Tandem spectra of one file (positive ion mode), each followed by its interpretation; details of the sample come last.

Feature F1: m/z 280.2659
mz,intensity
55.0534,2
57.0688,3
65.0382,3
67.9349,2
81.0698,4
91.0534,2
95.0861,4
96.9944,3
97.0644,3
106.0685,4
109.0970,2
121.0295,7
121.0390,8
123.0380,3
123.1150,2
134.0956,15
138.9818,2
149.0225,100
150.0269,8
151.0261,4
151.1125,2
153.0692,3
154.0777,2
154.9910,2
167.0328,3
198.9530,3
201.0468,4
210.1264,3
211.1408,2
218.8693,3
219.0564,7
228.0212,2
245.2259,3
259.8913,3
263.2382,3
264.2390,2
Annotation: Tentative composition C18H34NO+. Much of the strong signal is not assigned to this ion. Eluted at 10.5 min.

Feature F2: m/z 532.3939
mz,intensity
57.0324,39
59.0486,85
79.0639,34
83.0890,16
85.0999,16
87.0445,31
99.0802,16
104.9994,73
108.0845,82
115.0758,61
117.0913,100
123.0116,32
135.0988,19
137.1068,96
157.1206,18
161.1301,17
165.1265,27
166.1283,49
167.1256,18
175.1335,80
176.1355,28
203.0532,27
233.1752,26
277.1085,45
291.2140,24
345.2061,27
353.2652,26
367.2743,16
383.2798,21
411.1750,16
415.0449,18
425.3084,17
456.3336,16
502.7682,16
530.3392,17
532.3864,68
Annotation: Low-mass fragments fit 137.1068 C8H13N2+, 117.0913 C6H13O2+, 115.0758 C6H11O2+, 87.0445 C4H7O2+, 59.0486 C3H7O+, 57.0324 C3H5O+. Eluted at 10.6 min.

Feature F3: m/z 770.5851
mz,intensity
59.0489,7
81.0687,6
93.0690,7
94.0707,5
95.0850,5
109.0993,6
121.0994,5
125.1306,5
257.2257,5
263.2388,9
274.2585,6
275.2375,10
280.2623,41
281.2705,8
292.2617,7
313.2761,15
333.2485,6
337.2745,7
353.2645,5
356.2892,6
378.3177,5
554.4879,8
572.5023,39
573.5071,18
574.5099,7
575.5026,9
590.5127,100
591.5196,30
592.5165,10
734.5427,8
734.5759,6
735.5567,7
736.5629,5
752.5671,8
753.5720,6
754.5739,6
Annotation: Probably HexCer 37:3;O4, C43H79NO10, as [M+H]+. Estimated probability 0.73. Eluted at 10.6 min.
Peak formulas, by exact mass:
- 752.5671 C43H78NO9+ (loss of H2O)
- 591.5196 C34H71O7+ (loss of C9H9NO3)
- 590.5127 C37H68NO4+ (loss of C6H12O6)
- 575.5026 C37H67O4+ (loss of C6H13NO6)
- 572.5023 C37H66NO3+ (loss of C6H14O7)
- 378.3177 C27H40N+
- 337.2745 C21H37O3+
- 313.2761 C22H35N+•
- 292.2617 C19H34NO+
- 280.2623 C18H34NO+
- 275.2375 C19H31O+
- 257.2257 C19H29+
- 95.0850 C7H11+
- 93.0690 C7H9+
- 81.0687 C6H9+
- 59.0489 C3H7O+

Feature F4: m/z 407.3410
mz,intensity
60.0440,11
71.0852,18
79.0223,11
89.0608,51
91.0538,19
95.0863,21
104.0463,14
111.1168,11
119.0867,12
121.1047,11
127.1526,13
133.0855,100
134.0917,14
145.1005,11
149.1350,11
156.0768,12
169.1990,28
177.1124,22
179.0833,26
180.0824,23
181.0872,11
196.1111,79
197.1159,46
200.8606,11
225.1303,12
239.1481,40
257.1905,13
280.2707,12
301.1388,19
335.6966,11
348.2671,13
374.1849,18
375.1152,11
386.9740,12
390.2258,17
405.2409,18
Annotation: Tentative composition C22H47O6+. This scan alone may not settle the call. Eluted at 10.7 min.

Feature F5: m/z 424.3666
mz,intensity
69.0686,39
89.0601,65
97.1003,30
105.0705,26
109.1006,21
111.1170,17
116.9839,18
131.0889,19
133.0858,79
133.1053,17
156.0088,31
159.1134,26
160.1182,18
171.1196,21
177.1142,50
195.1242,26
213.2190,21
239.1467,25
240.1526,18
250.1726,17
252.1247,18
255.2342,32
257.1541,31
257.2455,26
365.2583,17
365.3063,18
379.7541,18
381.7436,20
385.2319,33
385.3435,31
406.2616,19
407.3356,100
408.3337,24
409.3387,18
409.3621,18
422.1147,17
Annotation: Tentative composition C22H50NO6+. Eluted at 10.7 min.

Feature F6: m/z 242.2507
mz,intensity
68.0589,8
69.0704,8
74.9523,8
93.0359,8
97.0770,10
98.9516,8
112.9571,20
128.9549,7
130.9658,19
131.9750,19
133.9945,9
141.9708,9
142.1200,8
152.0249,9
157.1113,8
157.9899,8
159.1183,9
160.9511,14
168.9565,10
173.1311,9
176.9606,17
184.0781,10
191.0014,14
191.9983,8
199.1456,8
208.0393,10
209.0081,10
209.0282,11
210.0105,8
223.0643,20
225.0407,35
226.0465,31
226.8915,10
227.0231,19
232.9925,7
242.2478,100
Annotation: Unassigned. Eluted at 10.7 min.

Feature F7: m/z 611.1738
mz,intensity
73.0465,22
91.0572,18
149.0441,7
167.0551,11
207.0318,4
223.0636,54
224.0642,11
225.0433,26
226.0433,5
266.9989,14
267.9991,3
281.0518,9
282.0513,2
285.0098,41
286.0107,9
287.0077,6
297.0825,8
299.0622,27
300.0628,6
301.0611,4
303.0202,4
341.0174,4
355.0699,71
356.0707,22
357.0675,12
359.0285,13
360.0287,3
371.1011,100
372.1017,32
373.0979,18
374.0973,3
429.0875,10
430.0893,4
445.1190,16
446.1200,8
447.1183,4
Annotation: Reads as siloxane background ion. Estimated probability 0.95. Eluted at 10.7 min.

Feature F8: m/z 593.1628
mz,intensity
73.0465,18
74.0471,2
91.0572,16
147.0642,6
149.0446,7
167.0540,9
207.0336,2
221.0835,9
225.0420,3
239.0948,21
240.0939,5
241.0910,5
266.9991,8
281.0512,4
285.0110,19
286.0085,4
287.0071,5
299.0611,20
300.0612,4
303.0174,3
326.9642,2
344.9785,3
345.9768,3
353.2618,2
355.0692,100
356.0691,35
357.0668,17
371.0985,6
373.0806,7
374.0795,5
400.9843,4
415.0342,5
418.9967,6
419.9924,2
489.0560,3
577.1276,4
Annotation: Reads as siloxane background ion. Estimated probability 0.95. Eluted at 10.7 min.

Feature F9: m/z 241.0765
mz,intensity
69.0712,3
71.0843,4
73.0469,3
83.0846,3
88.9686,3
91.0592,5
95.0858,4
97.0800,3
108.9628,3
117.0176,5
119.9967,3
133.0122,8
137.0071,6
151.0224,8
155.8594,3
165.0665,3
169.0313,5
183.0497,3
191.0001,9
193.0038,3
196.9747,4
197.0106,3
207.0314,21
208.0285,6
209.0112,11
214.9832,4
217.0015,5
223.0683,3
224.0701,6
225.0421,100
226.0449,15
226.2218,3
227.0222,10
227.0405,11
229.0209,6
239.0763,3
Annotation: Tentative composition C9H21OS3+. This ion alone may not settle the call. Estimated probability 0.84. Eluted at 10.8 min.
Peak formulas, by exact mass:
- 225.0421 C8H17OS3+ (loss of CH4)
- 207.0314 C8H15S3+ (loss of CH6O)
- 95.0858 C7H11+ (loss of C2H10OS3)

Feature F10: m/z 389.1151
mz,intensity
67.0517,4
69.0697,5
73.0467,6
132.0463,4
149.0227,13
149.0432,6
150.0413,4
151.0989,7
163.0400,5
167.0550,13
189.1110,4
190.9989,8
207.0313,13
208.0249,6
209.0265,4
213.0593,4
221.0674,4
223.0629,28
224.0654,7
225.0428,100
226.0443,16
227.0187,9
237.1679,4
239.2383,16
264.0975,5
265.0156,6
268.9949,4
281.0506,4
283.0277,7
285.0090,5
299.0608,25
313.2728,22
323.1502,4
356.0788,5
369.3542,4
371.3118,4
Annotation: Tentative composition C20H16F3N2O3+. Estimated probability 0.73. Eluted at 10.8 min.
Ranked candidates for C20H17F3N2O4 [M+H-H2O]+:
- 26% floctafenine, O=C(OCC(O)CO)c1ccccc1Nc1ccnc2c(C(F)(F)F)cccc12
- 74% other
Peak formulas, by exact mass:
- 299.0608 C16H9F2N2O2+ (loss of C4H7FO)
- 281.0506 C16H7F2N2O+ (loss of C4H9FO2)
- 264.0975 C15H13F3N+ (loss of C5H3NO3)
- 225.0428 C13H7NO3+•
- 149.0227 C8H5O3+
- 132.0463 C5H7FNO2+
- 69.0697 C5H9+

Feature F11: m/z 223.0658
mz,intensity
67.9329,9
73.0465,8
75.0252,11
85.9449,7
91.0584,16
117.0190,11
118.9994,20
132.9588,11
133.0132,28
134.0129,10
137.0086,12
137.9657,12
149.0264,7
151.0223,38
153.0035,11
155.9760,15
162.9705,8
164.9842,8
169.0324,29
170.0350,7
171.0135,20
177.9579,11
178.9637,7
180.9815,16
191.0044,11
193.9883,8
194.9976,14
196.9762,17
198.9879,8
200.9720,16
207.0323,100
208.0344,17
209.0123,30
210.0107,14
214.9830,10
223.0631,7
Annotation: Tentative composition C9H19S3+. This scan alone may not settle the call. Much of the strong signal is not assigned to this ion. Eluted at 10.8 min.

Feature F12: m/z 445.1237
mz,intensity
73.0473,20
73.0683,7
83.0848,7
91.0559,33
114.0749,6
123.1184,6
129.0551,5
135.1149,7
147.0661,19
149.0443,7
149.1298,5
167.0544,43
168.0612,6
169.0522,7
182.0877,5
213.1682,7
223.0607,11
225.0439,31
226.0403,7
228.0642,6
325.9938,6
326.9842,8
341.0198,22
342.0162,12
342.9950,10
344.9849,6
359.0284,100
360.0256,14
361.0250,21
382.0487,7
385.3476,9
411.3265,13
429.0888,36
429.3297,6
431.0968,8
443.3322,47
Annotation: Tentative composition C20H26KN2O5S+. Much of the strong signal is not assigned to this ion. Eluted at 10.8 min.

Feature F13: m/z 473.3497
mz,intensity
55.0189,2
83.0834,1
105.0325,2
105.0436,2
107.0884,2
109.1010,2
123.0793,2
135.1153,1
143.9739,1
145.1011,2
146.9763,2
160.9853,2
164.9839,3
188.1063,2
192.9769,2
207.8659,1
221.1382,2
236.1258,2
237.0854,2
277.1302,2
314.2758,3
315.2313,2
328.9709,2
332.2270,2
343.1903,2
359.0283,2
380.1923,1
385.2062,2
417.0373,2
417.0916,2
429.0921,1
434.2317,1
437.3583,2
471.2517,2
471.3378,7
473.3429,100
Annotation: Tentative composition C24H50NaO7+. This ion alone may not settle the call. Eluted at 10.9 min.

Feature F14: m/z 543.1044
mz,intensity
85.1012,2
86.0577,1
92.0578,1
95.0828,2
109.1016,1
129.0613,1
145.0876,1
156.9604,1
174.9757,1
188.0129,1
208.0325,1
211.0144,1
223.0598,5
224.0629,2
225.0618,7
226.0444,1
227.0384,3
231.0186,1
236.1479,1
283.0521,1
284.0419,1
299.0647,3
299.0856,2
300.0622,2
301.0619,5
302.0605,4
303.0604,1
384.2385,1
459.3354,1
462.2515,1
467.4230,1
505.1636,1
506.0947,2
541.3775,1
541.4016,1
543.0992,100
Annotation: Low-mass fragments fit 109.1016 C8H13+, 85.1012 C6H13+. Eluted at 10.9 min.

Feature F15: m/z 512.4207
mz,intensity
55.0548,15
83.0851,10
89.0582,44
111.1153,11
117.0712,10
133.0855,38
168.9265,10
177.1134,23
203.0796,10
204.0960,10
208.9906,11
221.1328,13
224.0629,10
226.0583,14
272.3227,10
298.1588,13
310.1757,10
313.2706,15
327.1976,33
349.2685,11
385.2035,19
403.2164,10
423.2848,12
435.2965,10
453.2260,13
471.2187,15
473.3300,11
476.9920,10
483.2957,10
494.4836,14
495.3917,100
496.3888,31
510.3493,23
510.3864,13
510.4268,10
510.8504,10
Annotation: The ion is C26H58NO8+. This scan alone may not settle the call. Eluted at 10.9 min.

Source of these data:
MS platform: Xevo G2 Q-Tof
Run type: medium control
Data set: Stachybotrys at
Repository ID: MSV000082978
